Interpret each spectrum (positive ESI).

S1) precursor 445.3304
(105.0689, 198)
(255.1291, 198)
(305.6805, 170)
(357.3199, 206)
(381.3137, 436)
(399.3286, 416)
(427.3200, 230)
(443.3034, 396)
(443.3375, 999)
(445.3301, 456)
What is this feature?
Mass differences fit H2O to 427.3200, CH2O2 + H2O to 381.3137. Formula: undetermined. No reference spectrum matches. Retention time: 9.0 min.

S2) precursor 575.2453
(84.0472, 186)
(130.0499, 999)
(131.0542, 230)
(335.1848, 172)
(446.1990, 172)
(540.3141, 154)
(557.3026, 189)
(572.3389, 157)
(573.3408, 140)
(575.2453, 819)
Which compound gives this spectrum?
Mass differences fit C5H7NO3 to 446.1990. Formula: undetermined. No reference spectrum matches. Retention time: 5.9 min.

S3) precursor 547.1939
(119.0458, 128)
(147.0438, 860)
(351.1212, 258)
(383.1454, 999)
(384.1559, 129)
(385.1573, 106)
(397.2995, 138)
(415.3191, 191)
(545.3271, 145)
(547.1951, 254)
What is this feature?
Composition C31H31O9+; not identified further. This scan alone may not settle the call. Confidence 0.91. Retention time: 5.8 min.

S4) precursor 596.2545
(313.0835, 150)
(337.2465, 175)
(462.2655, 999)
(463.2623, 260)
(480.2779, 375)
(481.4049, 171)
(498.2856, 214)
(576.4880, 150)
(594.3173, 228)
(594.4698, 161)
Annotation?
Tentative composition C26H46NO10S2+. Confidence 0.59. Retention time: 8.8 min.
Ranked candidates for C26H45NO10S2 [M+H]+: 0.19 3-Sulfocholyltaurine, CC(CCC(=O)NCCS(=O)(=O)O)C1CCC2C3C(O)CC4CC(OS(=O)(=O)O)CCC4(C)C3CC(O)C12C | 0.05 CC(CCC(=O)NCCS(=O)(=O)O)C1CCC2C3C(OS(=O)(=O)O)CC4CC(O)CCC4(C)C3CC(O)C12C | 0.04 CC(CCC(=O)NCCS(=O)(=O)O)C1CCC2C3C(OS(=O)(=O)O)C(O)C4CC(O)CCC4(C)C3CCC12C | 0.72 none of these

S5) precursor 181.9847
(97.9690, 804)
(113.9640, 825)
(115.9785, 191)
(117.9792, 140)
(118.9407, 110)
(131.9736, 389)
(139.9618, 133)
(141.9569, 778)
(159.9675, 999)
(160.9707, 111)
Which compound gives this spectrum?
Reads as inorganic or metal-containing ion. Confidence 0.80. Retention time: 15.0 min.

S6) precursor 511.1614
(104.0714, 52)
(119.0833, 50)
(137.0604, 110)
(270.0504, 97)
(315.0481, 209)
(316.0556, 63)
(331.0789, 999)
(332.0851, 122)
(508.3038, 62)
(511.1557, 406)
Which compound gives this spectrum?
C27H27O10+; most likely C27H26O10 as [M+H]+. No structure assigned. This scan alone may not settle the call. Confidence 0.88. Retention time: 5.4 min.
Ranked candidates for C27H26O10 [M+H]+: 0.13 COc1cc(CC(CO)Oc2c(OC)cc(-c3cc(=O)c4c(O)cc(O)cc4o3)cc2OC)ccc1O | 0.87 none of these

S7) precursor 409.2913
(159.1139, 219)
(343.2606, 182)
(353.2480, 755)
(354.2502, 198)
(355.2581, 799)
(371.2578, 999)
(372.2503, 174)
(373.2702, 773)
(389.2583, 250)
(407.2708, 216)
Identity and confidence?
Mass differences fit 2 H2O to 373.2702, 3 H2O to 355.2581. Tentative composition C24H41O5+. Retention time: 5.4 min.

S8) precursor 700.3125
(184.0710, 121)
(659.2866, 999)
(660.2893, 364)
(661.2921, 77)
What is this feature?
Tentative formulas, best first: C40H46NO10+ 0.10. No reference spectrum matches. Retention time: 10.2 min.

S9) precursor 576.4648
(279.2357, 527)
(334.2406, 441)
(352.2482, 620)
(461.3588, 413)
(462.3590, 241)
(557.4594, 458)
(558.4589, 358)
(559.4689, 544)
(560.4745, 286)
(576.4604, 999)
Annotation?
Tentative composition C32H66NO5S+. This scan alone may not settle the call. Retention time: 11.3 min.

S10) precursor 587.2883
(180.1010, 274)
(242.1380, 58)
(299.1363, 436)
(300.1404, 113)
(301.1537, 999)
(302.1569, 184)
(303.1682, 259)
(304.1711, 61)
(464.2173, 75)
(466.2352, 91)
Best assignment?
C33H39N4O6+; most likely C33H38N4O6 as [M+H]+. No structure assigned. Confidence 0.90. Retention time: 7.8 min.
Ranked candidates for C33H38N4O6 [M+H]+: 0.30 C=CC1=C(C)C(=Cc2[nH]c(Cc3[nH]c(CC4NC(=O)C(C)=C4C=C)c(C)c3CCC(=O)O)c(CCC(=O)O)c2C)NC1=O | 0.70 none of these

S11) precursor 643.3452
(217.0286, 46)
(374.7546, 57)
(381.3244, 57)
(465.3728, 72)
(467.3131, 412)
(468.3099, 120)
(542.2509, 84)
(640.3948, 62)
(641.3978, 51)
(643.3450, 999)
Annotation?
Mass differences fit C6H8O6 to 467.3131. Tentative composition C34H52NaO10+. Confidence 0.52. Retention time: 9.0 min.

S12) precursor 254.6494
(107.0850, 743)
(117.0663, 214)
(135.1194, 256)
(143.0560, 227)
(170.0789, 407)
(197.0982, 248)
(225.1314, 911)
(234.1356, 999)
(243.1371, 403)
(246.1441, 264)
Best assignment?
Formula: undetermined. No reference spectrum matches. Retention time: 6.7 min.

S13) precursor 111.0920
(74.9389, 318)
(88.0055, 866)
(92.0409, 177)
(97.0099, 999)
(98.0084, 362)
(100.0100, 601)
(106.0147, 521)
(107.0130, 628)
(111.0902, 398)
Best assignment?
Tentative composition C6H11N2+. The call may need more than this one scan. Some main peaks are unassigned, so the spectrum may be mixed. Retention time: 12.8 min.

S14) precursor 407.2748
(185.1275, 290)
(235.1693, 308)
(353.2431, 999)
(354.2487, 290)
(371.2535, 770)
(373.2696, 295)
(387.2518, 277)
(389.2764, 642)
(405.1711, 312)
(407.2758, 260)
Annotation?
Mass differences fit 2 H2O to 371.2535, 3 H2O to 353.2431. Composition C24H39O5+; not identified further. This scan alone may not settle the call. Retention time: 5.5 min.

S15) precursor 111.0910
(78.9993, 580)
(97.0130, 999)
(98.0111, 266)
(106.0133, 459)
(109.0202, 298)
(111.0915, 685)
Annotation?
Tentative composition C6H11N2+. Some main peaks are unassigned, so the spectrum may be mixed. Retention time: 13.6 min.

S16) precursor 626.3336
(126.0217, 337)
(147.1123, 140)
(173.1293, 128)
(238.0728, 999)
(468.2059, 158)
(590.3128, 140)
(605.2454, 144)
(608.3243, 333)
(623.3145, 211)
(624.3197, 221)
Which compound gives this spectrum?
Mass differences fit H2O to 608.3243, 2 H2O to 590.3128. Formula: undetermined. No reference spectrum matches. Retention time: 4.9 min.

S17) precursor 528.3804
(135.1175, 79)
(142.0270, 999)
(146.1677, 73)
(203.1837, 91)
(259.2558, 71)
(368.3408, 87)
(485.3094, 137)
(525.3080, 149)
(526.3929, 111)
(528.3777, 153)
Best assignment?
Fragments with one fitting formula: 135.1175 C10H15+. Formula: undetermined. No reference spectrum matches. Retention time: 6.5 min.

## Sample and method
Organism or sample type: Mus musculus
Instrument: maXis
This injection: strain: FVB; extract: ethanol-water (9:1); method: reverse phase C18, ESI positive, maXis Impact HD; treatment: high-fat diet; time: 5 months; material: feces; antibiotics: none; health: FVB, NASH driven HCC
Dataset: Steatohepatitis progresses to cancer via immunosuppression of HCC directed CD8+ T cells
